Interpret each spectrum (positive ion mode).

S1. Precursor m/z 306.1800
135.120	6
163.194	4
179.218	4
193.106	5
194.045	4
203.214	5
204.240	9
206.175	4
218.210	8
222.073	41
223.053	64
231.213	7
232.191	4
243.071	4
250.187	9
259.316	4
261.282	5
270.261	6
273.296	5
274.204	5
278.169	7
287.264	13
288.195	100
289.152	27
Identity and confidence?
Ion formula probably C16H24N3O3+. Some main peaks are unassigned, so the spectrum may be mixed. tR 12.0 min.

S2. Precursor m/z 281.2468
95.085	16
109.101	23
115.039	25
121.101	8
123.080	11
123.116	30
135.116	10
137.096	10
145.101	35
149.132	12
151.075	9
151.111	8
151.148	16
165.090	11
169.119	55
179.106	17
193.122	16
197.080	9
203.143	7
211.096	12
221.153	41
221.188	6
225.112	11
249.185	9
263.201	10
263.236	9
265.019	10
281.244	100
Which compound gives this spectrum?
Ion formula probably C18H33O2+. tR 12.0 min.

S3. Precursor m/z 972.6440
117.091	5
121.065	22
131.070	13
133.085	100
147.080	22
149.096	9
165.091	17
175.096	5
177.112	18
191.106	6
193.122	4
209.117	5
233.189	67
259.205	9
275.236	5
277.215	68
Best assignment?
Ion C48H94NO18+, likely [M+NH4]+ of C48H90O18; structure open. tR 12.0 min.
Chance of each structure for C48H90O18 [M+NH4]+: CC(C)(C)CC(C)(C)c1ccc(OCCOCCOCCOCCOCCOCCOCCOCCOCCOCCOCCOCCOCCOCCOCCOCCOCCO)cc1: 0.20 | CCCCCCCCc1ccc(OCCOCCOCCOCCOCCOCCOCCOCCOCCOCCOCCOCCOCCOCCOCCOCCOCCO)cc1: 0.18 | not listed: 0.62
Fragment ions: 117.091 C6H13O2+ | 121.065 C8H9O+ | 131.070 C6H11O3+ | 133.085 C6H13O3+ | 147.080 C10H11O+ | 149.096 C10H13O+ | 165.091 C10H13O2+ | 175.096 C8H15O4+ | 177.112 C8H17O4+ | 191.106 C12H15O2+ | 193.122 C12H17O2+ | 209.117 C12H17O3+ | 233.189 C16H25O+ | 259.205 C18H27O+ | 275.236 C19H31O+ | 277.215 C18H29O2+

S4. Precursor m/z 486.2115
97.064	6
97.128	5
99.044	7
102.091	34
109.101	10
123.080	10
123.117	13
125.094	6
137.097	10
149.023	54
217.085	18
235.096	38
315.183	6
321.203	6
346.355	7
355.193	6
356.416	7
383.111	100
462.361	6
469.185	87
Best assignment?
Ion formula probably C26H32NO8+. tR 12.1 min.
Fragment ions: 97.064 C6H9O+ | 99.044 C5H7O2+ | 109.101 C8H13+ | 123.080 C8H11O+ | 123.117 C9H15+ | 137.097 C9H13O+ | 149.023 C8H5O3+ | 217.085 C13H13O3+ | 235.096 C13H15O4+ | 383.111 C21H19O7+ | 469.185 C26H29O8+ loss of NH3

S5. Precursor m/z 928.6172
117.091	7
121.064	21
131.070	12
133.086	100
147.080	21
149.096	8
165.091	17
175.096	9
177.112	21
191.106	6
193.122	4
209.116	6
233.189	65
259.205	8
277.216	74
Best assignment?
Tentatively CCCCCCCCc1ccc(OCCOCCOCCOCCOCCOCCOCCOCCOCCOCCOCCOCCOCCOCCOCCOCCO)cc1 or a related isomer (C46H86O17, [M+NH4]+). tR 12.1 min.
Chance of each structure for C46H86O17 [M+NH4]+: CC(C)(C)CC(C)(C)c1ccc(OCCOCCOCCOCCOCCOCCOCCOCCOCCOCCOCCOCCOCCOCCOCCOCCO)cc1: 0.27 | CCCCCCCCc1ccc(OCCOCCOCCOCCOCCOCCOCCOCCOCCOCCOCCOCCOCCOCCOCCOCCO)cc1: 0.13 | not listed: 0.60
Fragment ions: 117.091 C6H13O2+ | 121.064 C8H9O+ | 131.070 C6H11O3+ | 133.086 C6H13O3+ | 147.080 C10H11O+ | 149.096 C10H13O+ | 165.091 C10H13O2+ | 175.096 C8H15O4+ | 177.112 C8H17O4+ | 191.106 C12H15O2+ | 193.122 C12H17O2+ | 209.116 C12H17O3+ | 233.189 C16H25O+ | 259.205 C18H27O+ | 277.216 C18H29O2+

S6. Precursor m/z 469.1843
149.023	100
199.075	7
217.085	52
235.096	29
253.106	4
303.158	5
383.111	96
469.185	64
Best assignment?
Ion formula probably C26H29O8+. tR 12.3 min.
Fragment ions: 149.023 C8H5O3+ | 199.075 C13H11O2+ | 217.085 C13H13O3+ | 235.096 C13H15O4+ | 253.106 C13H17O5+ | 303.158 C18H23O4+ | 383.111 C21H19O7+ loss of C5H10O | 469.185 precursor

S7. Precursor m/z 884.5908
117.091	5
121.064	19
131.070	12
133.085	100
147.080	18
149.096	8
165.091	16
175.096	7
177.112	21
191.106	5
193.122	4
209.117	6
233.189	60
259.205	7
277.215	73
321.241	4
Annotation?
Ion C44H86NO16+, likely [M+NH4]+ of C44H82O16; structure open. tR 12.3 min.
Chance of each structure for C44H82O16 [M+NH4]+: CC(C)(C)CC(C)(C)c1ccc(OCCOCCOCCOCCOCCOCCOCCOCCOCCOCCOCCOCCOCCOCCOCCO)cc1: 0.31 | CCCCCCCCc1ccc(OCCOCCOCCOCCOCCOCCOCCOCCOCCOCCOCCOCCOCCOCCOCCO)cc1: 0.12 | not listed: 0.57
Fragment ions: 117.091 C6H13O2+ | 121.064 C8H9O+ | 131.070 C6H11O3+ | 133.085 C6H13O3+ | 147.080 C10H11O+ | 149.096 C10H13O+ | 165.091 C10H13O2+ | 175.096 C8H15O4+ | 177.112 C8H17O4+ | 191.106 C12H15O2+ | 193.122 C12H17O2+ | 209.117 C12H17O3+ | 233.189 C16H25O+ | 259.205 C18H27O+ | 277.215 C18H29O2+ | 321.241 C20H33O3+

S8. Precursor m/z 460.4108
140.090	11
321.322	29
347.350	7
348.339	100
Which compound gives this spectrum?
Ranked ion formulas (unconfirmed): C30H54NO2+, score 0.11. tR 12.3 min.

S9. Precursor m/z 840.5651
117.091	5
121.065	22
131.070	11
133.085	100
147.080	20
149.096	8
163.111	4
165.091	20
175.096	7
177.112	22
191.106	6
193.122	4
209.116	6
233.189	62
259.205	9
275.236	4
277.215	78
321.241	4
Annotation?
Tentatively Triton X-100.14, CC(C)(C)CC(C)(C)c1ccc(OCCOCCOCCOCCOCCOCCOCCOCCOCCOCCOCCOCCOCCOCCO)cc1 or a related isomer (C42H78O15, [M+NH4]+). tR 12.3 min.
Chance of each structure for C42H78O15 [M+NH4]+: Triton X-100.14, CC(C)(C)CC(C)(C)c1ccc(OCCOCCOCCOCCOCCOCCOCCOCCOCCOCCOCCOCCOCCOCCO)cc1: 0.35 | CCCCCCCCc1ccc(OCCOCCOCCOCCOCCOCCOCCOCCOCCOCCOCCOCCOCCOCCO)cc1: 0.15 | not listed: 0.50
Fragment ions: 117.091 C6H13O2+ | 121.065 C8H9O+ | 131.070 C6H11O3+ | 133.085 C6H13O3+ | 147.080 C10H11O+ | 149.096 C10H13O+ | 163.111 C11H15O+ | 165.091 C10H13O2+ | 175.096 C8H15O4+ | 177.112 C8H17O4+ | 191.106 C12H15O2+ | 193.122 C12H17O2+ | 209.116 C12H17O3+ | 233.189 C16H25O+ | 259.205 C18H27O+ | 275.236 C19H31O+ | 277.215 C18H29O2+ | 321.241 C20H33O3+

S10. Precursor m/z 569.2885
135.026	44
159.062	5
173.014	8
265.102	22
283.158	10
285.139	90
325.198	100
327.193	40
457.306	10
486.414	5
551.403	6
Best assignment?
Ion formula probably C36H41O6+. A better scan would help confirm this. tR 12.5 min.

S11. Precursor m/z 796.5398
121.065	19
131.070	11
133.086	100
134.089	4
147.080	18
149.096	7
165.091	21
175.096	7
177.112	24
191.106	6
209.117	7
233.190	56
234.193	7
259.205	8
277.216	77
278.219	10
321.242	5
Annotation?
Tentatively Triton X-100.13, CC(C)(C)CC(C)(C)c1ccc(OCCOCCOCCOCCOCCOCCOCCOCCOCCOCCOCCOCCOCCO)cc1 or a related isomer (C40H74O14, [M+NH4]+). tR 12.5 min.
Chance of each structure for C40H74O14 [M+NH4]+: Triton X-100.13, CC(C)(C)CC(C)(C)c1ccc(OCCOCCOCCOCCOCCOCCOCCOCCOCCOCCOCCOCCOCCO)cc1: 0.36 | CCCCCCCCc1ccc(OCCOCCOCCOCCOCCOCCOCCOCCOCCOCCOCCOCCOCCO)cc1: 0.13 | not listed: 0.51
Fragment ions: 121.065 C8H9O+ | 131.070 C6H11O3+ | 133.086 C6H13O3+ | 147.080 C10H11O+ | 149.096 C10H13O+ | 165.091 C10H13O2+ | 175.096 C8H15O4+ | 177.112 C8H17O4+ | 191.106 C12H15O2+ | 209.117 C12H17O3+ | 233.190 C16H25O+ | 259.205 C18H27O+ | 277.216 C18H29O2+ | 321.242 C20H33O3+

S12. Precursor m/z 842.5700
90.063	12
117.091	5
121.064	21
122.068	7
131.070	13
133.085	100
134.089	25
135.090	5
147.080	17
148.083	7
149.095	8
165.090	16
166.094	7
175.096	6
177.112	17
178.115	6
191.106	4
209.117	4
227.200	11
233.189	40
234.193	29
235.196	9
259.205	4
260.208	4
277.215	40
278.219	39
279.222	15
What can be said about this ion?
Ion formula probably C42H82NO15+. The selected precursor is its M+2 isotope peak. tR 12.6 min.

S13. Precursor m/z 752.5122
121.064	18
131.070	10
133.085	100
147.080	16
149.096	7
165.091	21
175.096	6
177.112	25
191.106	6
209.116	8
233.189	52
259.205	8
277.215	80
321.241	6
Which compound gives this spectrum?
Tentatively CC(C)(C)CC(C)(C)c1ccc(OCCOCCOCCOCCOCCOCCOCCOCCOCCOCCOCCOCCO)cc1 or a related isomer (C38H70O13, [M+NH4]+). tR 12.7 min.
Chance of each structure for C38H70O13 [M+NH4]+: CC(C)(C)CC(C)(C)c1ccc(OCCOCCOCCOCCOCCOCCOCCOCCOCCOCCOCCOCCO)cc1: 0.32 | CCCCCCCCc1ccc(OCCOCCOCCOCCOCCOCCOCCOCCOCCOCCOCCOCCO)cc1: 0.17 | not listed: 0.51
Fragment ions: 121.064 C8H9O+ | 131.070 C6H11O3+ | 133.085 C6H13O3+ | 147.080 C10H11O+ | 149.096 C10H13O+ | 165.091 C10H13O2+ | 175.096 C8H15O4+ | 177.112 C8H17O4+ | 191.106 C12H15O2+ | 209.116 C12H17O3+ | 233.189 C16H25O+ | 259.205 C18H27O+ | 277.215 C18H29O2+ | 321.241 C20H33O3+

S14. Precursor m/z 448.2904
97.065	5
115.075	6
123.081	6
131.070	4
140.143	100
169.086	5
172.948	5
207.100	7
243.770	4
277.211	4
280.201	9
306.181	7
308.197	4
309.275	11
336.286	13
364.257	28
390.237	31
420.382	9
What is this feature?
Fragments with one fitting formula: 140.143 C9H18N+, 123.081 C8H11O+. tR 12.7 min.

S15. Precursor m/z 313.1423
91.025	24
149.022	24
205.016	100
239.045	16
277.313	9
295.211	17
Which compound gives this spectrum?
Composition C19H21O4+; not identified further. A better scan would help confirm this. Some main peaks are unassigned, so the spectrum may be mixed. tR 12.7 min.

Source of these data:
Organism or sample type: Homo sapiens
Mass spectrometer: LTQ Orbitrap Velos
Treatment: mock infection (control)
Method: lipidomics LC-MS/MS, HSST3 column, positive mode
Time: 0 h
Material: primary lung fibroblasts
Dataset: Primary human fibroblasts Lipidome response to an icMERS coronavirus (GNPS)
